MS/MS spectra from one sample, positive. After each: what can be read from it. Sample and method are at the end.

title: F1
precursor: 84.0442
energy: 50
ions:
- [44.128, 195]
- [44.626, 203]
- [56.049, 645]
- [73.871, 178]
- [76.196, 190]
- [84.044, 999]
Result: The ion is C4H6NO+. This scan alone may not settle the call. The spectrum may be mixed. It comes off at 1.6 min.

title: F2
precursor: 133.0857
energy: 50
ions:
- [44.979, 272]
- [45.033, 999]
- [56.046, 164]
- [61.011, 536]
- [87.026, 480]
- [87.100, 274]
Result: The ion is C6H13O3+. Possibly formed in the source. Much of the strong signal is not assigned to this ion. The spectrum may be mixed. It comes off at 1.5 min.

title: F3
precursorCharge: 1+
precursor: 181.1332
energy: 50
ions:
- [70.065, 999, "C4H8N+"]
- [95.942, 458]
- [153.139, 831, "C9H17N2+ (CO lost)"]
Result: Likely formula C10H16N2O ([M+H]+, ion C10H17N2O+). Estimated probability 0.72. It comes off at 1.5 min.
Possible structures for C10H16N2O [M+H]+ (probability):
- Smipine, O=CN1CCCCC1C1=NCCC1, p=0.14
- 2-(3,4-dihydro-2H-pyrrol-4-yl)piperidine-1-carbaldehyde, O=CN1CCCCC1C1C=NCC1, p=0.06
- other, p=0.80

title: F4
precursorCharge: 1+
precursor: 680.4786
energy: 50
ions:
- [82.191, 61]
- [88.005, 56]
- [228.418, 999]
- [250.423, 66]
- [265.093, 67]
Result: The ion is C42H67NO4P+. This ion alone may not settle the call. Much of the strong signal is not assigned to this ion. It comes off at 1.6 min.

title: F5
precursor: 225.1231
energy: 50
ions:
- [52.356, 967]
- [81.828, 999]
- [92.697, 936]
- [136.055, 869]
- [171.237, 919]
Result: The ion is C11H17N2O3+. This scan alone may not settle the call. Much of the strong signal is not assigned to this ion. It comes off at 1.5 min.

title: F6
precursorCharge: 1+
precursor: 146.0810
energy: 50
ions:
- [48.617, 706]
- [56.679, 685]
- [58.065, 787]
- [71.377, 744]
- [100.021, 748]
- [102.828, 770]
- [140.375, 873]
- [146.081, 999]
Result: Tentative composition C6H12NO3+. This scan alone may not settle the call. Much of the strong signal is not assigned to this ion. It comes off at 1.6 min.

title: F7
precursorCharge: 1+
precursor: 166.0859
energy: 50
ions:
- [79.081, 26]
- [93.069, 46, "C7H9+ (C2H3NO2 lost)"]
- [103.054, 145, "C8H7+ (CH5NO2 lost)"]
- [107.050, 30]
- [111.114, 26]
- [120.081, 999, "C8H10N+ (CH2O2 lost)"]
Result: [M+H]+ of C9H11NO2; probably Phenylalanine, NC(Cc1ccccc1)C(=O)O or a near isomer. Estimated probability 0.74. It comes off at 1.6 min.
Possible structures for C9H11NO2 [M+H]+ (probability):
- Phenylalanine, NC(Cc1ccccc1)C(=O)O, p=0.47
- other, p=0.53

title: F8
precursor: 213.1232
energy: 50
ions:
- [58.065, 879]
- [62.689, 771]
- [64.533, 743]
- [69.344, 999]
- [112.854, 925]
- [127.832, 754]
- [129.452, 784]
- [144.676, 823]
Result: The ion is C10H17N2O3+. This scan alone may not settle the call. Much of the strong signal is not assigned to this ion. It comes off at 1.6 min.

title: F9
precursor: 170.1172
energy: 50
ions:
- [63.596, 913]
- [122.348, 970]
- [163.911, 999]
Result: The ion is C9H16NO2+. This scan alone may not settle the call. Much of the strong signal is not assigned to this ion. It comes off at 1.6 min.

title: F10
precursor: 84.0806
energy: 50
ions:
- [42.102, 93]
- [56.050, 292, "C3H6N+ (C2H4 lost)"]
- [58.603, 76]
- [70.348, 86]
- [84.081, 999, "C5H10N+ (precursor)"]
Result: The ion is C5H10N+. This scan alone may not settle the call. Estimated probability 0.97. It comes off at 1.6 min.
Possible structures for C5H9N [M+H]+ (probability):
- 1-Piperideine, C1=NCCCC1, p=0.09
- Pentanenitrile, CCCCC#N, p=0.04
- other, p=0.87

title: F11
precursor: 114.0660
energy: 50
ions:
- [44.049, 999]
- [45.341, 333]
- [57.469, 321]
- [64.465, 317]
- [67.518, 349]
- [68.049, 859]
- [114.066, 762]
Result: Likely formula C4H7N3O ([M+H]+, ion C4H8N3O+). The spectrum may be mixed. It comes off at 1.6 min.

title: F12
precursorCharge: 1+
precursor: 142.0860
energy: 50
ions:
- [70.065, 999, "C4H8N+ (C3H4O2 lost)"]
- [77.503, 129]
- [96.081, 367, "C6H10N+ (CH2O2 lost)"]
- [127.684, 108]
- [142.086, 583, "C7H12NO2+ (precursor)"]
Result: The ion is C7H12NO2+. Estimated probability 1.00. It comes off at 1.5 min.
Possible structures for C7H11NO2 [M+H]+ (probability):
- CC1OC(=O)C2CCCN12, p=0.14
- other, p=0.86

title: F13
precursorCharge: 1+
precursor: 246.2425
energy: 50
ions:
- [57.070, 329, "C4H9+"]
- [70.065, 317, "C4H8N+"]
- [88.076, 329, "C4H10NO+"]
- [107.906, 250]
- [218.187, 296]
- [246.243, 999, "C14H32NO2+ (precursor)"]
Result: The ion is C14H32NO2+. Estimated probability 1.00. It comes off at 1.6 min.
Possible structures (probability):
- Myristic acid, CCCCCCCCCCCCCC(=O)O as [M+NH4]+, p=0.30
- 2-[decyl(2-hydroxyethyl)amino]ethanol, CCCCCCCCCCN(CCO)CCO as [M+H]+, p=0.20
- other, p=0.50

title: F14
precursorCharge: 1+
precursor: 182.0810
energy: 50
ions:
- [45.539, 700]
- [47.230, 660]
- [111.776, 612]
- [119.050, 999, "C8H7O+ (CH5NO2 lost)"]
- [123.044, 685, "C7H7O2+ (C2H5NO lost)"]
- [136.076, 864, "C8H10NO+ (CH2O2 lost)"]
- [173.426, 571]
Result: Likely formula C9H11NO3 ([M+H]+, ion C9H12NO3+). Estimated probability 0.73. It comes off at 1.6 min.
Possible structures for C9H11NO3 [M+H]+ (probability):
- Tyrosine, NC(Cc1ccc(O)cc1)C(=O)O, p=0.32
- o-Tyrosine, NC(Cc1ccccc1O)C(=O)O, p=0.09
- 3-Hydroxyphenylalanine, NC(Cc1cccc(O)c1)C(=O)O, p=0.07
- other, p=0.52

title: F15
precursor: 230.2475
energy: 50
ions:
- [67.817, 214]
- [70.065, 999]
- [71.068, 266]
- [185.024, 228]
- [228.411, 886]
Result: Tentative composition C14H32NO+. Much of the strong signal is not assigned to this ion. The spectrum may be mixed. It comes off at 1.6 min.

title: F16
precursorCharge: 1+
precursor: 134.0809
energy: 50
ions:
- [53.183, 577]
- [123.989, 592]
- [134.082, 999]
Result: Tentative composition C5H12NO3+. This ion alone may not settle the call. Much of the strong signal is not assigned to this ion. It comes off at 1.6 min.

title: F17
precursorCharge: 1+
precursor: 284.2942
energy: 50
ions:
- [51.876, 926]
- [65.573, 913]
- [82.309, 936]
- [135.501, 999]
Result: The ion is C18H38NO+. Possibly formed in the source. Much of the strong signal is not assigned to this ion. It comes off at 1.6 min.

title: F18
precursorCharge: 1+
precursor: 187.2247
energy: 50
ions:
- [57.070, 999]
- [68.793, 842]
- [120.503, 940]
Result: The ion is C12H28N+. What was isolated is the M+1 isotope of that ion. It comes off at 1.6 min.

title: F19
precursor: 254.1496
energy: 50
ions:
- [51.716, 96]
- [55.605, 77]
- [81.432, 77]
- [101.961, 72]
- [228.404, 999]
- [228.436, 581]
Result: The ion is C12H20N3O3+. This scan alone may not settle the call. Much of the strong signal is not assigned to this ion. It comes off at 1.6 min.

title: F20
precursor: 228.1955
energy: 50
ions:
- [52.911, 685]
- [53.063, 694]
- [55.054, 749, "C4H7+"]
- [69.070, 999, "C5H9+"]
- [84.081, 820, "C5H10N+"]
Result: Likely formula C13H25NO2 ([M+H]+, ion C13H26NO2+). Estimated probability 0.77. The spectrum may be mixed. It comes off at 1.5 min.

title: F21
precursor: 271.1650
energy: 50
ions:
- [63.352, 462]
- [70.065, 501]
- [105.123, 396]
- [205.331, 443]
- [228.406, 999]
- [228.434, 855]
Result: The ion is C13H23N2O4+. This scan alone may not settle the call. Much of the strong signal is not assigned to this ion. It comes off at 1.6 min.

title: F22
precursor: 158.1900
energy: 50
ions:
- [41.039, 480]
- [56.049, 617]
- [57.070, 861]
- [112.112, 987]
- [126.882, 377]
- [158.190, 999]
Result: Tentative composition C10H24N+. It comes off at 1.6 min.

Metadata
Mass spectrometer: Thermo Orbitrap Exploris 240
Run type: blank
Run details: material: Bacterial cells
Data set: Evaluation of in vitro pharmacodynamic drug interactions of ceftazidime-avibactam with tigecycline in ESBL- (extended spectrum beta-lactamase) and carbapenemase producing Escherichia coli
